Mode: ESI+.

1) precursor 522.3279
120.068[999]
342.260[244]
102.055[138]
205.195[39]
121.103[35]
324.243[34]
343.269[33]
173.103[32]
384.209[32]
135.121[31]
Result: Best ion formula, uncertain: C25H48NO10+. A better scan would help confirm this. Much of the strong signal is not assigned to this ion. tR 255 s.

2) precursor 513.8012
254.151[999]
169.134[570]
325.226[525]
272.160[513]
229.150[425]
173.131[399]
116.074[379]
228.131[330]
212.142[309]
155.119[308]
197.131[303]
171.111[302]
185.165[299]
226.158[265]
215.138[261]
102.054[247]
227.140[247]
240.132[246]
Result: Small ions: 102.054 C4H8NO2+. tR 172 s.

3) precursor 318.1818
188.070[999] C11H10NO2+ (C6H14N2O lost)
146.062[158] C9H8NO+ (C8H16N2O2 lost)
189.075[148]
120.081[129] C8H10N+ (C9H14N2O3 lost)
205.093[128]
144.079[85]
159.093[77] C10H11N2+ (C7H13NO3 lost)
129.106[74]
152.074[68]
113.112[66]
157.138[58]
157.061[52] C6H9N2O3+ (C11H15N lost)
132.104[50] C6H14NO2+ (C11H10N2O lost)
118.071[49]
136.079[47]
158.128[46]
132.127[45]
115.053[44] C9H7+
Result: Best ion formula, uncertain: C17H24N3O3+. tR 171 s.

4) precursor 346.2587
120.067[999] C4H10NO3+
102.058[792]
97.104[146]
264.231[141] C17H30NO+ (CH6O4 lost)
121.105[132]
191.191[89]
209.185[87]
229.078[81]
121.073[78]
311.234[75]
120.043[69] C7H6NO+
195.118[69]
343.188[67]
192.180[66]
202.112[66]
313.172[65]
142.079[62]
328.245[61]
Result: Likely formula C18H35NO5 ([M+H]+, ion C18H36NO5+). Likely class: Carboxylic acids and derivatives. tR 272 s.

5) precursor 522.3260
120.066[999] C4H10NO3+
342.265[428] C19H36NO4+ (C6H12O6 lost)
102.058[343]
324.254[193] C19H34NO3+ (C6H14O7 lost)
343.267[164]
223.206[132] C15H27O+
325.265[75]
149.133[65] C11H17+
296.268[57]
99.075[53]
396.021[47]
217.197[47] C16H25+
253.215[45] C16H29O2+
297.268[43]
205.196[42] C15H25+
257.106[39]
154.093[36]
283.169[35]
Result: Likely formula C25H47NO10 ([M+H]+, ion C25H48NO10+). tR 253 s.

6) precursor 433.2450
263.142[999]
155.085[263] C12H11+
120.083[179]
116.072[156] C5H10NO2+
127.094[151]
320.160[146] C16H22N3O4+ (C6H11NO lost)
229.157[137] C11H21N2O3+
166.084[131]
216.122[131]
170.060[120] C11H8NO+
229.123[114] C15H17O2+
130.068[105]
215.081[101] C12H11N2O2+
272.132[100]
193.133[97] C11H17N2O+
143.118[92] C7H15N2O+
156.131[89]
314.110[88]
Result: Best ion formula, uncertain: C22H33N4O5+. A better scan would help confirm this. tR 196 s.
Structure candidates for C22H32N4O5 [M+H]+, most likely first: CC(N)C(=O)NC(C(=O)N1CCCC1C(=O)NC(Cc1ccccc1)C(=O)O)C(C)C (0.15); CCC(C)C(N)C(=O)NCC(=O)N1CCCC1C(=O)NC(Cc1ccccc1)C(=O)O (in silico) (0.04); none of these (0.81)

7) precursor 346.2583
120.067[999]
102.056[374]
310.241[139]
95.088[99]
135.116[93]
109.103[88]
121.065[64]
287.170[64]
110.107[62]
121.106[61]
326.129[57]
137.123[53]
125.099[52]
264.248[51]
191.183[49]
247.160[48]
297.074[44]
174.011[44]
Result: Composition C18H36NO5+; not identified further. A better scan would help confirm this. Much of the strong signal is not assigned to this ion. tR 275 s.

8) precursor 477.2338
263.136[999] C9H19N4O5+
185.097[311] C13H13O+
213.090[185]
120.080[180] C8H10N+
257.160[153] C11H21N4O3+
155.083[147] C7H11N2O2+
169.098[128] C8H13N2O2+
159.090[126]
149.058[125]
215.119[117] C13H15N2O+
171.150[114] C9H19N2O+
188.076[113]
261.128[108] C19H17O+
325.156[106] C19H21N2O3+ (C4H12N2O4 lost)
209.130[102] C11H17N2O2+
147.074[101]
166.091[100]
212.103[97] C9H14N3O3+
Result: Likely formula C23H32N4O7 ([M+H]+, ion C23H33N4O7+). A better scan would help confirm this. tR 180 s.
Structure candidates for C23H32N4O7 [M+H]+, most likely first: CC(C)C(N)C(=O)NC(CC(=O)O)C(=O)N1CCCC1C(=O)NC(Cc1ccccc1)C(=O)O (in silico) (0.08); CC(C)C(NC(=O)C(N)CC(=O)O)C(=O)N1CCCC1C(=O)NC(Cc1ccccc1)C(=O)O (in silico) (0.05); none of these (0.87)

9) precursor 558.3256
558.324[999] precursor
496.327[262] C25H47NNaO7+ (CH2O3 lost)
540.318[182] C26H47NNaO9+ (H2O lost)
453.276[136]
439.272[96] C24H39O7+ (C2H10NNaO3 lost)
396.267[95]
530.259[93]
497.330[90]
378.250[77] C18H36NO7+ (C8H13NaO3 lost)
203.056[73] C8H11O6+
340.215[64] C18H30NO5+
397.298[58] C23H41O5+ (C3H8NNaO5 lost)
499.226[58]
337.243[53]
320.196[48]
353.203[46]
361.784[46]
466.322[44]
Result: Best ion formula, uncertain: C26H49NNaO10+. This ion alone may not settle the call. tR 273 s.

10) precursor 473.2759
263.139[999] C14H19N2O3+
360.191[730] C19H26N3O4+ (C6H11NO lost)
183.150[278] C10H19N2O+
211.147[235] C16H19+
264.143[218]
361.197[148]
213.124[139] C10H17N2O3+
98.065[124]
126.057[114]
110.069[104]
195.114[102] C10H15N2O2+
212.150[90]
355.119[83]
132.082[82] C9H10N+
265.143[77]
262.979[73]
194.119[71] C11H16NO2+
215.141[71] C10H19N2O3+
Result: Likely formula C25H36N4O5 ([M+H]+, ion C25H37N4O5+). A better scan would help confirm this. tR 201 s.
Structure candidates for C25H36N4O5 [M+H]+, most likely first: CCC(C)C(N)C(=O)N1CCCC1C(=O)N1CCCC1C(=O)NC(Cc1ccccc1)C(=O)O (in silico) (0.06); CC(C)CC(N)C(=O)N1CCCC1C(=O)N1CCCC1C(=O)NC(Cc1ccccc1)C(=O)O (in silico) (0.05); none of these (0.89)

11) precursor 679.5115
679.511[999] precursor
661.501[409] C36H65N6O5+ (H2O lost)
322.249[150] C18H32N3O2+
662.505[149]
548.418[132]
209.166[124] C12H21N2O+
435.333[109]
228.160[97] C12H22NO3+
341.245[72]
566.428[62]
114.093[60] C6H12NO+
452.359[57] C24H46N5O3+
339.276[43] C18H35N4O2+
549.415[36]
226.191[35] C12H24N3O+
454.325[33] C24H44N3O5+
436.331[29] C23H42N5O3+
567.430[27]
Result: Best ion formula, uncertain: C36H67N6O6+. tR 206 s.

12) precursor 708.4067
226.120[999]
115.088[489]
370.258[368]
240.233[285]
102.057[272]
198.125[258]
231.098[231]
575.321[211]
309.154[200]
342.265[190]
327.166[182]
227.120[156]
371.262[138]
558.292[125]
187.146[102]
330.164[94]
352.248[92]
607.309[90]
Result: Small ions: 115.088 C5H11N2O+. tR 321 s.

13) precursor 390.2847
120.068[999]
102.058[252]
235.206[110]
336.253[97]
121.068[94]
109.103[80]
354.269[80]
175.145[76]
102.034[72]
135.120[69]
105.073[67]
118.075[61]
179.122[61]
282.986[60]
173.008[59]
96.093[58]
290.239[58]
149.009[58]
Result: Composition C20H40NO6+; not identified further. A better scan would help confirm this. Much of the strong signal is not assigned to this ion. tR 243 s.

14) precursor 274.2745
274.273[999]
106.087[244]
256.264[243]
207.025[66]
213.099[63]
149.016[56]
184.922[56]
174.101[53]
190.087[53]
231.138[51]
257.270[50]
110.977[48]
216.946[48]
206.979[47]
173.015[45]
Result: Likely formula C16H35NO2 ([M+H]+, ion C16H36NO2+). tR 297 s.

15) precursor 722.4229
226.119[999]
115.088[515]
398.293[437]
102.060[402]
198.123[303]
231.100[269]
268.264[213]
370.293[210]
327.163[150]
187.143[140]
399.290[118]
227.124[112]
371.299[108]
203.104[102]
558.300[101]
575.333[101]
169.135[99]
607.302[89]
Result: Small ions: 169.135 C9H17N2O+, 115.088 C5H11N2O+. tR 340 s.

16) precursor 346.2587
106.050[999] C3H8NO3+
120.063[147]
107.087[129]
109.105[115]
223.209[112]
102.055[104] C4H8NO2+
135.116[100]
149.137[95]
109.089[85]
205.194[77] C15H25+ (C3H11NO5 lost)
243.202[74]
121.101[73] C9H13+
264.234[65] C17H30NO+ (CH6O4 lost)
111.082[60] C7H11O+
107.057[58]
280.240[57]
114.106[51]
326.243[50]
Result: Likely formula C18H35NO5 ([M+H]+, ion C18H36NO5+). tR 281 s.
Structure candidates for C18H35NO5 [M+H]+, most likely first: CCCCCCCCCCCCC(O)CC(=O)NC(CO)C(=O)O (in silico) (0.13); none of these (0.87)

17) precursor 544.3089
544.307[999] precursor
482.311[547] C24H45NNaO7+ (CH2O3 lost)
425.250[195] C21H38NaO7+ (C4H9NO3 lost)
526.298[176] C25H45NNaO9+ (H2O lost)
443.256[150]
382.259[145]
500.286[139]
444.263[132] C22H38NO8+ (C3H9NaO2 lost)
516.251[130]
483.313[112]
354.196[101]
364.246[87] C19H35NNaO4+ (C6H12O6 lost)
426.251[79]
485.294[77]
483.272[68]
310.954[64]
482.196[64]
265.052[60]
Result: Likely formula C25H47NO10 ([M+Na]+, ion C25H47NNaO10+). This ion alone may not settle the call. tR 254 s.

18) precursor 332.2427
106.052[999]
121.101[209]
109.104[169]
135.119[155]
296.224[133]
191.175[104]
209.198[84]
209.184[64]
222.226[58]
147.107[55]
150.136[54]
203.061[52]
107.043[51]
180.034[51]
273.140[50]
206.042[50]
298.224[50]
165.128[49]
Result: Likely formula C17H33NO5 ([M+H]+, ion C17H34NO5+). Much of the strong signal is not assigned to this ion. tR 267 s.

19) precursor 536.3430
120.067[999] C4H10NO3+
356.278[168] C20H38NO4+ (C6H12O6 lost)
102.058[116]
357.281[88] C24H37O2+ (C2H13NO8 lost)
338.269[61] C20H36NO3+ (C6H14O7 lost)
237.220[42] C16H29O+
121.100[32]
Result: Likely formula C26H49NO10 ([M+H]+, ion C26H50NO10+). tR 269 s.

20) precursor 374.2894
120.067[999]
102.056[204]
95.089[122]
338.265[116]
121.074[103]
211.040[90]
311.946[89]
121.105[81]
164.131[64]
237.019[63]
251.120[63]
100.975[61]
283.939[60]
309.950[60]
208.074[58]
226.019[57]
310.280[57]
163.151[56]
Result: Composition C20H40NO5+; not identified further. Much of the strong signal is not assigned to this ion. tR 306 s.

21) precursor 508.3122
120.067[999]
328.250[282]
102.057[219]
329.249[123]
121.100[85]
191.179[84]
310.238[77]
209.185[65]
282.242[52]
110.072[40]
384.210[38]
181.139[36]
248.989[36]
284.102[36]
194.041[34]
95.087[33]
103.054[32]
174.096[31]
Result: Likely formula C24H45NO10 ([M+H]+, ion C24H46NO10+). Much of the strong signal is not assigned to this ion. tR 242 s.

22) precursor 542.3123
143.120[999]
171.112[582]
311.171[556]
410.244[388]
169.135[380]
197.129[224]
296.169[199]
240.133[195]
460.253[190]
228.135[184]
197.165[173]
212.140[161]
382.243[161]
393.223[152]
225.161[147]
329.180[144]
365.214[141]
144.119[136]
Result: Small ions: 169.135 C9H17N2O+, 143.120 C7H15N2O+. tR 177 s.

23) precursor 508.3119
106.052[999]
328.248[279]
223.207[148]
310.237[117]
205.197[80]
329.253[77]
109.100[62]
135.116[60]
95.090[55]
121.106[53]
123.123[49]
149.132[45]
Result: Best ion formula, uncertain: C24H46NO10+. A better scan would help confirm this. Much of the strong signal is not assigned to this ion. tR 249 s.

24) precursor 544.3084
544.308[999] precursor
439.270[194]
382.247[131] C17H36NO8+ (C8H11NaO2 lost)
526.312[112]
440.262[94]
482.311[74] C24H45NNaO7+ (CH2O3 lost)
364.261[68]
530.262[60]
457.284[58] C24H41O8+ (CH6NNaO2 lost)
128.033[57] C3H7NNaO3+
483.320[54]
484.273[54]
183.154[50]
542.240[50]
95.015[50]
170.060[49]
354.181[48]
496.275[47]
Result: Likely formula C25H47NO10 ([M+Na]+, ion C25H47NNaO10+). Likely class: Fatty Acyls. This ion alone may not settle the call. tR 261 s.

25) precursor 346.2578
120.067[999] C4H10NO3+
102.055[310] C4H8NO2+
135.118[129] C10H15+
109.103[110]
121.099[90]
107.088[70]
191.180[58]
310.228[50]
264.240[45]
136.121[41]
136.987[37]
190.967[35]
187.027[35]
209.190[34]
328.248[34]
139.079[31]
301.158[31]
192.183[30]
Result: Likely formula C18H35NO5 ([M+H]+, ion C18H36NO5+). A better scan would help confirm this. tR 276 s.

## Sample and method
Source: Bacillus subtilis
Acquired on: maXis
Run details: genotype: morphotype ML; strain: EA-CB0015
Study: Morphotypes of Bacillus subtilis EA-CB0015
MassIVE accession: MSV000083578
